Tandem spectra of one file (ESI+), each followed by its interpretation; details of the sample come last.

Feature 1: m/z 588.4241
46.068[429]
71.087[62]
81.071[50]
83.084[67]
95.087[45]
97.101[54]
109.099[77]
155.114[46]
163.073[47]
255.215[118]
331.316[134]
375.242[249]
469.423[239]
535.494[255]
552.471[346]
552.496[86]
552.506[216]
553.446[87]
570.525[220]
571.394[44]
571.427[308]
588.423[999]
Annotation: Mass differences fit NH3 to 571.394. Fragments with one fitting formula: 97.101 C7H13+, 95.087 C7H11+, 81.071 C6H9+, 71.087 C5H11+. Retention 9.6 min.

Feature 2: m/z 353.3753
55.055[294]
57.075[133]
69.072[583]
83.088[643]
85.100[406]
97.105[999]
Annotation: Best ion formula, uncertain: C24H49O+. Another ion of the same compound would help confirm this. Retention 9.6 min.

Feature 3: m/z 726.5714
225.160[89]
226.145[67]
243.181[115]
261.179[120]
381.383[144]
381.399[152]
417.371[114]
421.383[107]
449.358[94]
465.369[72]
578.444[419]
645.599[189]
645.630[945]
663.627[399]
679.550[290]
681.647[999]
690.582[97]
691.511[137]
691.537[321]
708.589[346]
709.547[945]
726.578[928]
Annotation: Mass differences fit NH3 to 709.547, H2O + NH3 to 691.537. Retention 9.6 min.

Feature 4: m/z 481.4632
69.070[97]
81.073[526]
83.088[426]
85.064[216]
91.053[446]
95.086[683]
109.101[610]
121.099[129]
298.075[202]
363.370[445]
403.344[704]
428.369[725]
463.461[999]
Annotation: Fragments with one fitting formula: 95.086 C7H11+, 69.070 C5H9+. Retention 9.7 min.

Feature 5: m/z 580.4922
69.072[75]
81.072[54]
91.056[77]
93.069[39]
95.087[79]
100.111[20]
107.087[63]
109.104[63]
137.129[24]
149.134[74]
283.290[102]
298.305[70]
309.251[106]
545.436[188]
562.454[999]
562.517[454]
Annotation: Best ion formula, uncertain: C35H66NO5+. Another ion of the same compound would help confirm this. Retention 9.7 min.
Peaks:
  m/z 107.087 C8H11+
  m/z 91.056 C7H7+

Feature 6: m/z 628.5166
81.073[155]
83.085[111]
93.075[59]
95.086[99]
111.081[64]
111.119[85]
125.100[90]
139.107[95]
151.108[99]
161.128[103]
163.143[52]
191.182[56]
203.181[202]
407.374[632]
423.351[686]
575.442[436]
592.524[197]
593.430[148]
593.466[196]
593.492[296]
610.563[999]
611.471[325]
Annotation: Fragments with one fitting formula: 163.143 C7H19N2O2+, 95.086 C7H11+, 83.085 C6H11+. Retention 9.7 min.

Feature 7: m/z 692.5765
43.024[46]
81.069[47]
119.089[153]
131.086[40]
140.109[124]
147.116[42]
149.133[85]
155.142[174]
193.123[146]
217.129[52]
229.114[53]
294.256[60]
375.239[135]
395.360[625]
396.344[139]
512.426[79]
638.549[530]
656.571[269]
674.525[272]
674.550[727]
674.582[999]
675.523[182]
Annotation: Mass differences fit 3 H2O to 638.549. Fragments with one fitting formula: 149.133 C11H17+. Retention 9.7 min.

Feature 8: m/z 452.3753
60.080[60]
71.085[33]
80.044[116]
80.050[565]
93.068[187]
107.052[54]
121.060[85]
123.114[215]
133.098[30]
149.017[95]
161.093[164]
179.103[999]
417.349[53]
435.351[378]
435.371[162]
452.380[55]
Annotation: Best ion formula, uncertain: C27H50NO4+. Another ion of the same compound would help confirm this. Much of the strong signal is not assigned to this ion. Retention 9.7 min.

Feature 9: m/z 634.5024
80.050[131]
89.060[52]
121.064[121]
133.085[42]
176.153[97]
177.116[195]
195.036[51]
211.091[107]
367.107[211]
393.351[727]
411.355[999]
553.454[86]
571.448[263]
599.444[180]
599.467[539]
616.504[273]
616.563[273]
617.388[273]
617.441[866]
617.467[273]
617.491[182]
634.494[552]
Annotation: Mass differences fit H2O + NH3 to 599.467. Fragments with one fitting formula: 89.060 C4H9O2+, 80.050 C5H6N+. Retention 9.7 min.

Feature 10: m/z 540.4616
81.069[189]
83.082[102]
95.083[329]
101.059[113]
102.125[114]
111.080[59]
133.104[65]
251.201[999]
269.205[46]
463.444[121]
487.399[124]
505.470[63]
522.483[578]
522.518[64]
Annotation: Best ion formula, uncertain: C32H62NO5+. Retention 9.7 min.

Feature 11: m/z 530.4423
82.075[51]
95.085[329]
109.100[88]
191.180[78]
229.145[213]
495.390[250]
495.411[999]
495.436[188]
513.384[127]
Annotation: Composition C30H60NO6+; not identified further. This scan alone may not settle the call. Retention 9.7 min.

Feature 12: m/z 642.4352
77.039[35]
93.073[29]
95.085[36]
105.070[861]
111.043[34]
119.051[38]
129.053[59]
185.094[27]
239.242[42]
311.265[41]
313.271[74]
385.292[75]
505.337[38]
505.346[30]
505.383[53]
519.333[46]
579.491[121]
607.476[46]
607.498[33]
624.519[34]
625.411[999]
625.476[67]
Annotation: Best ion formula, uncertain: C38H60NO7+. Retention 9.7 min.
Peaks:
  m/z 625.411 C38H57O7+ loss of NH3
  m/z 519.333 C30H47O7+
  m/z 385.292 C22H41O5+
  m/z 105.070 C8H9+

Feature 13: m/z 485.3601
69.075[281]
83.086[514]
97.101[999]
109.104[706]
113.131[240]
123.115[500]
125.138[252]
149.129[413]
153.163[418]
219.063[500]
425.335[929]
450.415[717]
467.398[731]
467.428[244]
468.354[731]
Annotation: Best ion formula, uncertain: C29H50NaO4+. Another ion of the same compound would help confirm this. Retention 9.8 min.

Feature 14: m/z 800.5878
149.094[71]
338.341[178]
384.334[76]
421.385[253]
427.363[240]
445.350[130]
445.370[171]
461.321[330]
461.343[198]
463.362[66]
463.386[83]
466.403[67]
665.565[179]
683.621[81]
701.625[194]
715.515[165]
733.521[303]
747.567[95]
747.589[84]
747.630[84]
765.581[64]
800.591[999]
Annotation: No annotation. Retention 9.8 min.

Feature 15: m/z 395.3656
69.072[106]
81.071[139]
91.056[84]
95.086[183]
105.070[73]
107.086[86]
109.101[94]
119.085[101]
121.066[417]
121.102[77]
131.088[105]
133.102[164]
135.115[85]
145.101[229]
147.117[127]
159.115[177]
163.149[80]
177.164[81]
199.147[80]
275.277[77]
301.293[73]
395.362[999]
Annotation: Fragments with one fitting formula: 163.149 C12H19+, 133.102 C10H13+, 121.102 C9H13+, 107.086 C8H11+, 105.070 C8H9+, 95.086 C7H11+, 81.071 C6H9+. Retention 9.8 min.

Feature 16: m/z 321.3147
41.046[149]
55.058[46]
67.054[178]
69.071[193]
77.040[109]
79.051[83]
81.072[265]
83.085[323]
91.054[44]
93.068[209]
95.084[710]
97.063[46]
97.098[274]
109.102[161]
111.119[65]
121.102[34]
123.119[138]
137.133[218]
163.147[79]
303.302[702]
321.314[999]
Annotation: Likely formula C22H42O2 ([M+H-H2O]+, ion C22H41O+). Likely class: Fatty Acyls. Retention 9.8 min.
Peaks:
  m/z 321.314 C22H41O+ precursor
  m/z 163.147 C12H19+
  m/z 137.133 C10H17+
  m/z 121.102 C9H13+
  m/z 109.102 C8H13+
  m/z 95.084 C7H11+
  m/z 91.054 C7H7+
  m/z 83.085 C6H11+
  m/z 77.040 C6H5+
  m/z 69.071 C5H9+
  m/z 67.054 C5H7+

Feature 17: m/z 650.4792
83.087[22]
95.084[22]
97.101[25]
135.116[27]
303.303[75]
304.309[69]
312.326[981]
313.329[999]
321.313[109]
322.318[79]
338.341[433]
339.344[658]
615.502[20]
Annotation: Composition C34H69NO8P+; not identified further. Much of the strong signal is not assigned to this ion. Retention 9.8 min.

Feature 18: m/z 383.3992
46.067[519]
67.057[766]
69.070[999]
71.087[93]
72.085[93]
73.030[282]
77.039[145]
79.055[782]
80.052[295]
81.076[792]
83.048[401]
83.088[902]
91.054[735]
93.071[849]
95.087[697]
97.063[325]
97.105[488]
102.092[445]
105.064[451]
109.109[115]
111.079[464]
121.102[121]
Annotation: Fragments with one fitting formula: 121.102 C9H13+, 93.071 C7H9+, 79.055 C6H7+, 77.039 C6H5+, 71.087 C5H11+, 69.070 C5H9+. Retention 9.8 min.

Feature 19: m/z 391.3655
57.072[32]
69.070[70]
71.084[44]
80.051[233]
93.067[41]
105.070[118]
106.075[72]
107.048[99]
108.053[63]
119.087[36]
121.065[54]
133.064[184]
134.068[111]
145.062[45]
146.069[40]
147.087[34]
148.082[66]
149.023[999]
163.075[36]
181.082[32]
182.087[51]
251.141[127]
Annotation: Fragments with one fitting formula: 105.070 C8H9+, 80.051 C5H6N+, 69.070 C5H9+. Retention 9.8 min.

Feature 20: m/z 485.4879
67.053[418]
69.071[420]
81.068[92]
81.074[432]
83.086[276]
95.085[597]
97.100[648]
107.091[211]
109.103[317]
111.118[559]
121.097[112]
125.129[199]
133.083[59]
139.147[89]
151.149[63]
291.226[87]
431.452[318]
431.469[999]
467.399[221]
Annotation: Fragments with one fitting formula: 151.149 C11H19+, 139.147 C10H19+, 111.118 C8H15+, 109.103 C8H13+, 97.100 C7H13+, 83.086 C6H11+, 69.071 C5H9+. Retention 9.9 min.

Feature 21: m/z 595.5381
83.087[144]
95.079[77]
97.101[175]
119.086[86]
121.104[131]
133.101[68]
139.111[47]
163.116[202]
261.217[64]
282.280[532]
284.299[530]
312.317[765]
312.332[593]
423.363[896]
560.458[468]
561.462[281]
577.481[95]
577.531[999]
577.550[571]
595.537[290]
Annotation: Mass differences fit H2O to 577.531. Fragments with one fitting formula: 119.086 C9H11+, 97.101 C7H13+, 83.087 C6H11+. Retention 9.9 min.

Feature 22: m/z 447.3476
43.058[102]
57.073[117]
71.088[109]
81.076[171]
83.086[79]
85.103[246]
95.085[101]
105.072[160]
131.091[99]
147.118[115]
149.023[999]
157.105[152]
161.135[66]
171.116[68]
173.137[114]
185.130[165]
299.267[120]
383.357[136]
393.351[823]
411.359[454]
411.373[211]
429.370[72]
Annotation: Likely formula C28H46O4 ([M+H]+, ion C28H47O4+). Much of the strong signal is not assigned to this ion. Retention 9.9 min.

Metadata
Source given for the study: unidentified soil organisms
Instrument: TripleTOF 5600
Study design: Untargeted metabolomics of soil samples was used to study how soil metabolites change under different nitrogen deposition conditions.
Method: positive mode, TripleTOF 5600
Material: soil
Data set: Nitrogen deposition soil samples
